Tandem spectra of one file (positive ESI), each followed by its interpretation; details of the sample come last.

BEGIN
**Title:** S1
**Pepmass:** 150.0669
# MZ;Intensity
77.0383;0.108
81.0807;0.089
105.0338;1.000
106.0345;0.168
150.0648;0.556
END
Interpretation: Tentative composition C7H8N3O+. This scan alone may not settle the call. Observed at 5.0 min.

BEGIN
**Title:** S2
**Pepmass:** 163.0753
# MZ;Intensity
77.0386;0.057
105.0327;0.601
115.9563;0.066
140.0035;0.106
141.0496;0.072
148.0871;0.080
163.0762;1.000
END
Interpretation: Likely formula C10H10O2 ([M+H]+, ion C10H11O2+). Observed at 5.4 min.
Peaks: m/z 77.0386 C6H5+ loss of C4H6O2; m/z 105.0327 C7H5O+ loss of C3H6O; m/z 163.0762 C10H11O2+ (precursor)
Chance of each structure for C10H10O2 [M+H]+: [6-(2-methoxyethenyl)cyclohexa-2,4-dien-1-ylidene]methanone, COC=CC1C=CC=CC1=C=O, p=22%; Benzoylacetone, CC(=O)CC(=O)c1ccccc1, p=16%; 3-methyl-2,4-benzodioxepine, CC1OC=c2ccccc2=CO1, p=11%; Allyl benzoate, C=CCOC(=O)c1ccccc1, p=8%; not listed, p=43%

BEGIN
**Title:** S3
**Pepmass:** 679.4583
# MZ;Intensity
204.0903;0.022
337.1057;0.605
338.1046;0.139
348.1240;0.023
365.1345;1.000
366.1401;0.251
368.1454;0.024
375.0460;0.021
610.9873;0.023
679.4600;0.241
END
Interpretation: Tentative composition C33H68NaO12+. Another ion of the same compound would help confirm this. Observed at 5.2 min.

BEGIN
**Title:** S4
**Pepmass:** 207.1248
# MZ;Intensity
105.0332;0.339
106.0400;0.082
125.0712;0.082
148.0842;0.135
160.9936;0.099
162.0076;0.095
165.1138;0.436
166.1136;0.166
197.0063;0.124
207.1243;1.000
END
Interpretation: Tentative composition C10H15N4O+. This scan alone may not settle the call. Observed at 3.1 min.

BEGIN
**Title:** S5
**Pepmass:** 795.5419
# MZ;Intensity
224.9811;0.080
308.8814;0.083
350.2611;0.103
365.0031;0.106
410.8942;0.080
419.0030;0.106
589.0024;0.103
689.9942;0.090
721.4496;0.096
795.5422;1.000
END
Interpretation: Tentative composition C39H80NaO14+. Another ion of the same compound would help confirm this. Observed at 5.8 min.

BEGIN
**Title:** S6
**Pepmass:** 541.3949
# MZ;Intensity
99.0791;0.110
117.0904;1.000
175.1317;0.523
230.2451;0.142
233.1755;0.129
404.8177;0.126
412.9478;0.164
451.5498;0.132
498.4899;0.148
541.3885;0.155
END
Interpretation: Likely PPG (9), CC(O)COC(C)COC(C)COC(C)COC(C)COC(C)COC(C)COC(C)COC(C)CO (C27H56O10, [M+H]+). Likely class: Organooxygen compounds. Observed at 4.6 min.
Peaks: m/z 117.0904 C6H13O2+; m/z 175.1317 C9H19O3+; m/z 233.1755 C12H25O4+; m/z 541.3885 C27H57O10+ (precursor)
Chance of each structure for C27H56O10 [M+H]+: PPG (9), CC(O)COC(C)COC(C)COC(C)COC(C)COC(C)COC(C)COC(C)COC(C)CO, p=85%; not listed, p=15%

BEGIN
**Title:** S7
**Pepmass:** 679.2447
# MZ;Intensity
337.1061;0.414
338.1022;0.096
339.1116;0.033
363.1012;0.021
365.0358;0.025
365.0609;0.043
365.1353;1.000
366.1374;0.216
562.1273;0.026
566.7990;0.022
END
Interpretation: Unknown. Observed at 4.0 min.

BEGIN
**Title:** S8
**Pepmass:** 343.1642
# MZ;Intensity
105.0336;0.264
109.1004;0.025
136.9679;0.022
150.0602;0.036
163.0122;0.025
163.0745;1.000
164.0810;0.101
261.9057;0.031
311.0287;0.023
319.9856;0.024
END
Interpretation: Tentative composition C17H24N2NaO4+. This scan alone may not settle the call. Observed at 3.4 min.
Peaks: m/z 105.0336 C7H5O+; m/z 163.0745 C10H11O2+ loss of C7H13N2NaO2

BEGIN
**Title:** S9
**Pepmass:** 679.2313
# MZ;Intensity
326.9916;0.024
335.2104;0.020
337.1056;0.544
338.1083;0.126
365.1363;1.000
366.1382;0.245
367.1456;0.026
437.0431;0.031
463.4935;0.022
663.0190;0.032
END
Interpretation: Ranked ion formulas (unconfirmed): C35H39N2O10S+ (score 0.08, explains 74%). Observed at 3.2 min.

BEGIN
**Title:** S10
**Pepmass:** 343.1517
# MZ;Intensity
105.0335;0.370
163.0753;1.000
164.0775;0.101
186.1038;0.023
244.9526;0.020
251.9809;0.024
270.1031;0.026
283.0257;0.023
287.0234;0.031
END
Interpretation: Likely Di(propylene glycol) dibenzoate, CC(COCC(C)OC(=O)c1ccccc1)OC(=O)c1ccccc1 or a close isomer (C20H22O5, [M+H]+). Likely class: Benzene and substituted derivatives. Observed at 3.6 min.
Peaks: m/z 105.0335 C7H5O+; m/z 163.0753 C10H11O2+ loss of C10H12O3
Chance of each structure for C20H22O5 [M+H]+: Di(propylene glycol) dibenzoate, CC(COCC(C)OC(=O)c1ccccc1)OC(=O)c1ccccc1, p=34%; 2-(2-benzoyloxypropoxy)propyl benzoate, CC(COC(=O)c1ccccc1)OCC(C)OC(=O)c1ccccc1, p=11%; 3-(3-benzoyloxypropoxy)propyl benzoate, O=C(OCCCOCCCOC(=O)c1ccccc1)c1ccccc1, p=10%; 2-(1-benzoyloxypropan-2-yloxy)propyl benzoate, CC(COC(=O)c1ccccc1)OC(C)COC(=O)c1ccccc1, p=9%; not listed, p=36%

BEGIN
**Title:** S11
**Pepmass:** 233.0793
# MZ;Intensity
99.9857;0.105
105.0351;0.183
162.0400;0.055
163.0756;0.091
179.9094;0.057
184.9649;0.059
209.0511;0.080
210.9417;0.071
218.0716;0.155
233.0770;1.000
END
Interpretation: Composition C11H14NaO4+; not identified further. Another ion of the same compound would help confirm this. Observed at 3.8 min.

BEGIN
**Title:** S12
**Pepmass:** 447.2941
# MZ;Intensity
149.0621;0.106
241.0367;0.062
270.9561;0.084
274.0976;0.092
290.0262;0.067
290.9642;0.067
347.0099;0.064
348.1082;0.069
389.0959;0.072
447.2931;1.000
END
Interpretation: Tentative composition C21H44NaO8+. Another ion of the same compound would help confirm this. Observed at 3.9 min.

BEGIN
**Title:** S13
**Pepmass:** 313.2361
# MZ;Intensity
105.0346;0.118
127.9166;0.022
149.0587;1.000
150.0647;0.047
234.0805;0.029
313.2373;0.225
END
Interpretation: Tentative composition C18H33O4+. This scan alone may not settle the call. Observed at 5.5 min.
Peaks: m/z 149.0587 C9H9O2+ loss of C9H24O2; m/z 313.2373 C18H33O4+ (precursor)

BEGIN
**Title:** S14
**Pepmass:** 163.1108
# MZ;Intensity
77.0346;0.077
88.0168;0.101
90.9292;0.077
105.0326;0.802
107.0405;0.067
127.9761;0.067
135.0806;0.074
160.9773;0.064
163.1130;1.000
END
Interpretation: Composition C11H15O+; not identified further. This scan alone may not settle the call. Observed at 4.0 min.
Peaks: m/z 105.0326 C7H5O+ loss of C4H10; m/z 135.0806 C9H11O+ loss of C2H4; m/z 163.1130 C11H15O+ (precursor)

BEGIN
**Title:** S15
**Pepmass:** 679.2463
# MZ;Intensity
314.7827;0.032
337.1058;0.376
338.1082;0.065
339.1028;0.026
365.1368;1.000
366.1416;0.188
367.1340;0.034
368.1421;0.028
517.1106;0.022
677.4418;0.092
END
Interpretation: Ranked ion formulas (unconfirmed): C29H43O18+ (score 0.43, explains 70%). Observed at 5.3 min.

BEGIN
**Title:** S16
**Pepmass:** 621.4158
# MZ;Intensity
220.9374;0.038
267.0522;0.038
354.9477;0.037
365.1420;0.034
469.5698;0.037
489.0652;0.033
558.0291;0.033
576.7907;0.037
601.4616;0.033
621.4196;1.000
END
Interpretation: Tentative composition C30H62NaO11+. Another ion of the same compound would help confirm this. Observed at 4.9 min.

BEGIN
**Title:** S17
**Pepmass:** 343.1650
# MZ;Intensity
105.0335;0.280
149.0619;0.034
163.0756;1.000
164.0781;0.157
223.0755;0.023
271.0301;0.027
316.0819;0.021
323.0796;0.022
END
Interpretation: Ranked ion formulas (unconfirmed): C19H23N2O4+ (score 0.70, explains 58%). Top candidate: [M+H]+ of C19H22N2O4. If C19H23N2O4+: main product ions: 163.0756 C10H11O2+, 105.0335 C7H5O+. Observed at 3.7 min.

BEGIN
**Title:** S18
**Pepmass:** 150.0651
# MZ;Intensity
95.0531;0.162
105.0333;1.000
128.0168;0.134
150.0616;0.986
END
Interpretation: Tentative composition C7H8N3O+. This scan alone may not settle the call. Observed at 5.3 min.

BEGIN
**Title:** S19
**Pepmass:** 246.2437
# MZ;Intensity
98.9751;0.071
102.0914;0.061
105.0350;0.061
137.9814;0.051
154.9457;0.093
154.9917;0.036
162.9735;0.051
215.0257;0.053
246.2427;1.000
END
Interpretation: Composition C14H32NO2+; not identified further. This scan alone may not settle the call. Observed at 3.9 min.

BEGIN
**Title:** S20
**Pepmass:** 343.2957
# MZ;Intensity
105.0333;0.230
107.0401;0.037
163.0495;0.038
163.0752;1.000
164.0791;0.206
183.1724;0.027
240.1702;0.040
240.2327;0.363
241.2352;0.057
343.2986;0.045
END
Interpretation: Tentative composition C19H39N2O3+. This scan alone may not settle the call. Observed at 4.5 min.
Peaks: m/z 105.0333 C7H5O+; m/z 163.0752 C10H11O2+ loss of C9H28N2O; m/z 240.2327 C15H30NO+ loss of C4H9NO2; m/z 343.2986 C19H39N2O3+ (precursor)

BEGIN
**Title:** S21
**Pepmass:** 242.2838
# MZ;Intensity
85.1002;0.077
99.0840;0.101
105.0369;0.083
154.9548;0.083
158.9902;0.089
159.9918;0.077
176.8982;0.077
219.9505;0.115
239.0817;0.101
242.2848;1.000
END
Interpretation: Tentative composition C16H36N+. Observed at 4.7 min.

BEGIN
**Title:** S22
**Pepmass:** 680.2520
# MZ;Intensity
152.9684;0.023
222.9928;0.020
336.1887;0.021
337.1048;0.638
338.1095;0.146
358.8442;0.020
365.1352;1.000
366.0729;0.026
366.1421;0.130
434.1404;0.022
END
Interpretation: Ranked ion formulas (unconfirmed): C25H47NO18P+ (score 0.20, explains 77%); C30H43NNaO15+ (score 0.11, explains 75%). Observed at 3.7 min.

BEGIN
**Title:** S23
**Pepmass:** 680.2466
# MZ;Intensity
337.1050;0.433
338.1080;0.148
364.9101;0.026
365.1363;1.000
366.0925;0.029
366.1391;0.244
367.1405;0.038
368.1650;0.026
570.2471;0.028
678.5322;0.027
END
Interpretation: Ranked ion formulas (unconfirmed): C37H39NNaO10+ (score 0.10, explains 73%). Observed at 4.0 min.

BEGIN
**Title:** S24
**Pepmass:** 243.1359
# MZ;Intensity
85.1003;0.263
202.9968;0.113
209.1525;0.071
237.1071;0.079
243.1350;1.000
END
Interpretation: Tentative composition C14H20NaO2+. Observed at 5.6 min.

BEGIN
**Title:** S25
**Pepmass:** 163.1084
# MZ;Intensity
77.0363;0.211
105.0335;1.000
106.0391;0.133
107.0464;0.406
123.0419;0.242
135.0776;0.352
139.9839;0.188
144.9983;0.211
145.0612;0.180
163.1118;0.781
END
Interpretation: Losses from the precursor: C2H4 to 135.0776, C4H8 to 107.0464. Observed at 4.0 min.

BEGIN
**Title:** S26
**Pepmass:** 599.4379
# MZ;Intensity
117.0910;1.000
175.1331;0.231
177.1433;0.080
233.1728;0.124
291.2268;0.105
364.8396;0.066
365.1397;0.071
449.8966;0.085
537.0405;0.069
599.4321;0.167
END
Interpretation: [M+H]+ of C30H62O11; best candidate, uncertain: PPG (10), CC(O)COC(C)COC(C)COC(C)COC(C)COC(C)COC(C)COC(C)COC(C)COC(C)CO. Likely class: Organooxygen compounds. Observed at 4.9 min.
Peaks: m/z 117.0910 C6H13O2+; m/z 175.1331 C9H19O3+; m/z 599.4321 C30H63O11+ (precursor)
Chance of each structure for C30H62O11 [M+H]+: PPG (10), CC(O)COC(C)COC(C)COC(C)COC(C)COC(C)COC(C)COC(C)COC(C)COC(C)CO, p=57%; CC(O)COC(C)COC(C)COC(C)COC(C)COCC(C)OCC(C)OCC(C)OCC(C)OCC(C)O, p=17%; not listed, p=26%

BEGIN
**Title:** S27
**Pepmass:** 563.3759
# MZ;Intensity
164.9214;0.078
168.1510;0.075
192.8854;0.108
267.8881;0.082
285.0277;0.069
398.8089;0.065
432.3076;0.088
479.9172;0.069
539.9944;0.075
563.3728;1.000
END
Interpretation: Tentative composition C27H56NaO10+. Another ion of the same compound would help confirm this. Observed at 4.5 min.

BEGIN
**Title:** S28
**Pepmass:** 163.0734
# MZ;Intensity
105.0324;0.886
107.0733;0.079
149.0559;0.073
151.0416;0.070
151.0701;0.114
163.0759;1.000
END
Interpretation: Unknown. Observed at 3.0 min.

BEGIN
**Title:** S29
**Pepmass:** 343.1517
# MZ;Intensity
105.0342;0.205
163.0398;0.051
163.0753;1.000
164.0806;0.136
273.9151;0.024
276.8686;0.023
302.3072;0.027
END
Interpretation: [M+H]+ of C20H22O5; a weak lead is Di(propylene glycol) dibenzoate, CC(COCC(C)OC(=O)c1ccccc1)OC(=O)c1ccccc1 or something close to it. This scan alone may not settle the call. Observed at 4.0 min.
Peaks: m/z 105.0342 C7H5O+; m/z 163.0753 C10H11O2+ loss of C10H12O3
Chance of each structure for C20H22O5 [M+H]+: Di(propylene glycol) dibenzoate, CC(COCC(C)OC(=O)c1ccccc1)OC(=O)c1ccccc1, p=32%; 3-(3-benzoyloxypropoxy)propyl benzoate, O=C(OCCCOCCCOC(=O)c1ccccc1)c1ccccc1, p=3%; not listed, p=65%

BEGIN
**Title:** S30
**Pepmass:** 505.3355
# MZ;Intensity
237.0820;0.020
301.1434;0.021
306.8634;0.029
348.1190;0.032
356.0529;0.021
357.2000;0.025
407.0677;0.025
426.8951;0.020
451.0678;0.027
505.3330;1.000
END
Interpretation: Tentative composition C24H50NaO9+. Another ion of the same compound would help confirm this. Observed at 4.3 min.

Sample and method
MS platform: maXis
Run details: run type: blank
Dataset: Danone fermentation study
